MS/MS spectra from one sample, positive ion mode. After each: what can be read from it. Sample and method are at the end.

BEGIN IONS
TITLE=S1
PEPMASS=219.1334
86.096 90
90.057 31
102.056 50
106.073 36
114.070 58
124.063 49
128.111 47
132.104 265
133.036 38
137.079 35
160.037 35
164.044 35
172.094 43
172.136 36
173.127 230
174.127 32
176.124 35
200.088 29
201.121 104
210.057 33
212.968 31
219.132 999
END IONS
By mass alone: 102.056 C4H8NO2+, 86.096 C5H12N+. Possible markers: 86.096 (leucine or isoleucine immonium). Eluted at 0.9 min.

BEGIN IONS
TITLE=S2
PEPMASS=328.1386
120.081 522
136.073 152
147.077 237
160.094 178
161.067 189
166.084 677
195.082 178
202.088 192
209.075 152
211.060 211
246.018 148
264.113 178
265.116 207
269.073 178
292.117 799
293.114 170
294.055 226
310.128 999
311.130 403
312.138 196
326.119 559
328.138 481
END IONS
Ion formula probably C15H22NO7+. Eluted at 0.9 min.

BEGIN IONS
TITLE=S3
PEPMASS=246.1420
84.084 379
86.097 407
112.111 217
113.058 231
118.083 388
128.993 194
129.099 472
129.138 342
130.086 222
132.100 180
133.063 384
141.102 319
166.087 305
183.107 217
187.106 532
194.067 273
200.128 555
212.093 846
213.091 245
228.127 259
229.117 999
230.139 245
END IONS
Mass differences fit NH3 to 229.117. Eluted at 0.9 min.

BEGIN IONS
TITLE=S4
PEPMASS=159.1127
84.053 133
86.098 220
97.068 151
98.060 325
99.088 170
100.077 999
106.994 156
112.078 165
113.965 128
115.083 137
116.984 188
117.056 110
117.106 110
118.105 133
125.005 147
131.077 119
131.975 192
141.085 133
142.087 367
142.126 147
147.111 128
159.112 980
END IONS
Ion formula C7H15N2O2+; adduct and structure open. Eluted at 0.9 min.

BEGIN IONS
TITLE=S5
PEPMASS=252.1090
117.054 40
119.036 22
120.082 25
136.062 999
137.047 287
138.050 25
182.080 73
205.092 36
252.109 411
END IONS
Tentatively Deoxyadenosine, Nc1ncnc2c1ncn2C1CC(O)C(CO)O1 (C10H13N5O3, [M+H]+). Eluted at 1.0 min.
Candidates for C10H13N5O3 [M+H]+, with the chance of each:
- Deoxyadenosine, Nc1ncnc2c1ncn2C1CC(O)C(CO)O1, p=59%
- 5'-deoxyadenosine, CC1OC(n2cnc3c(N)ncnc32)C(O)C1O, p=4%
- cordycepin, Nc1ncnc2c1ncn2C1OC(CO)CC1O, p=4%
- none of these, p=33%
Peak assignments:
- 117.054 = C5H9O3+
- 136.062 = C5H6N5+
- 137.047 = C7H7NO2+•
- 252.109 = precursor

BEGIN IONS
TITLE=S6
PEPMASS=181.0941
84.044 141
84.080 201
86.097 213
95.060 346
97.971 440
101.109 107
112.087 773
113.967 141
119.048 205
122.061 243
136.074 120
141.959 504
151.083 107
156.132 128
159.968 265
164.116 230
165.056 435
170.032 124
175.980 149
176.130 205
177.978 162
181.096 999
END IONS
Ion formula probably C7H14N2NaO2+. Another ion of the same compound would help confirm this. Eluted at 1.0 min.

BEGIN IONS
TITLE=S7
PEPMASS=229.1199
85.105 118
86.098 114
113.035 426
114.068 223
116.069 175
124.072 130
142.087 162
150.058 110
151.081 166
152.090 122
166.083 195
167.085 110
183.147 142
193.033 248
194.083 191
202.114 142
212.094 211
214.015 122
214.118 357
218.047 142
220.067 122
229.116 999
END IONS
Mass differences fit NH3 to 212.094, H2O + NH3 to 194.083. By mass alone: 142.087 C7H12NO2+, 113.035 C4H5N2O2+. Eluted at 1.0 min.

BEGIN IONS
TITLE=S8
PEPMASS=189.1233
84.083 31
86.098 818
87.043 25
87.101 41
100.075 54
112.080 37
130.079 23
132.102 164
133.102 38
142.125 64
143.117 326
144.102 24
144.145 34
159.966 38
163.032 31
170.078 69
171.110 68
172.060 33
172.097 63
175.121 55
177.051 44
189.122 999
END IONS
C8H17N2O3+; most likely C8H16N2O3 as [M+H]+. No structure assigned. Eluted at 1.0 min.

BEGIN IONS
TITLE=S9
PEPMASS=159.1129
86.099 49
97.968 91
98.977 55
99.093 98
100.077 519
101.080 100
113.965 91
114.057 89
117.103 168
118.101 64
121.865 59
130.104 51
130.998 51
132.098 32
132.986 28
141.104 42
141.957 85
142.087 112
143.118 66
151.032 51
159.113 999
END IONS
Ion formula C7H15N2O2+; adduct and structure open. A better scan would help confirm this. Eluted at 1.0 min.

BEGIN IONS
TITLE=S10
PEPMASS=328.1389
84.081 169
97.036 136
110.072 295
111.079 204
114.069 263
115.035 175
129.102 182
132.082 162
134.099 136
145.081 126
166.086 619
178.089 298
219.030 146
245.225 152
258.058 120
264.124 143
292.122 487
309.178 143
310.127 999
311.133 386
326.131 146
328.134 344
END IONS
Ion formula probably C15H22NO7+. Eluted at 1.0 min.

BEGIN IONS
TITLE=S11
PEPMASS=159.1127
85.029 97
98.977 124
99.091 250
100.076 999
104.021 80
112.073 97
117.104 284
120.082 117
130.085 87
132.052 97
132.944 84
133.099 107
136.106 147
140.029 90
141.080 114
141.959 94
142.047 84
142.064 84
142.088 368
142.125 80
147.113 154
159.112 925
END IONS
C7H15N2O2+; most likely C7H14N2O2 as [M+H]+. No structure assigned. Eluted at 1.0 min.
Peak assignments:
- 85.029 = C4H5O2+ (C3H10N2 lost)
- 99.091 = C5H11N2+ (C2H4O2 lost)
- 100.076 = C5H10NO+ (C2H5NO lost)
- 159.112 = precursor

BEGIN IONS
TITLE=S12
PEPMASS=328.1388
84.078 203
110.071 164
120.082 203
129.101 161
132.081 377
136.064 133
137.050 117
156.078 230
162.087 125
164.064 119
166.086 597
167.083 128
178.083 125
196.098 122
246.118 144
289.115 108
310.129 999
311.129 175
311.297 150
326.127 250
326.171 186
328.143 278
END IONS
Ion formula probably C15H22NO7+. Eluted at 1.0 min.

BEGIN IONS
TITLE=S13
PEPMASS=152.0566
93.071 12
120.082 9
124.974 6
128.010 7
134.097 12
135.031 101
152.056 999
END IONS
Ion formula probably C5H6N5O+. Eluted at 1.0 min.
Peak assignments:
- 135.031 = C5H3N4O+ (NH3 lost)
- 152.056 = precursor

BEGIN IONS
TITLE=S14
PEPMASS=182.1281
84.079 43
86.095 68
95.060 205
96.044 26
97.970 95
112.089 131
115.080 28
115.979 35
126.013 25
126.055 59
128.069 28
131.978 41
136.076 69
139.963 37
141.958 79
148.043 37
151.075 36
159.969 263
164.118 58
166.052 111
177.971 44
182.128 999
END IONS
Ion formula probably C9H16N3O+. Eluted at 1.0 min.

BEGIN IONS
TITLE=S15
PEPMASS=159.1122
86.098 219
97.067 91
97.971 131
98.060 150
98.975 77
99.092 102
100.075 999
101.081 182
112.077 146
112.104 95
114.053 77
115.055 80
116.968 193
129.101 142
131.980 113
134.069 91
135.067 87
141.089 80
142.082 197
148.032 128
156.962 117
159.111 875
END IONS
Mass differences fit CH2O to 129.101, C2H4O2 to 99.092. By mass alone: 99.092 C5H11N2+, 98.060 C5H8NO+. Candidate ion formulas, none certain: C7H15N2O2+, score 0.34. Eluted at 1.0 min.

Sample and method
Sample origin: Mus musculus
Instrument: maXis
Antibiotics: none
Strain: FVB
Extract: ethanol-water (9:1)
Time: 2-3 months
Material: feces
Method: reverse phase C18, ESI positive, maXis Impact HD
Treatment: normal chow diet
Study: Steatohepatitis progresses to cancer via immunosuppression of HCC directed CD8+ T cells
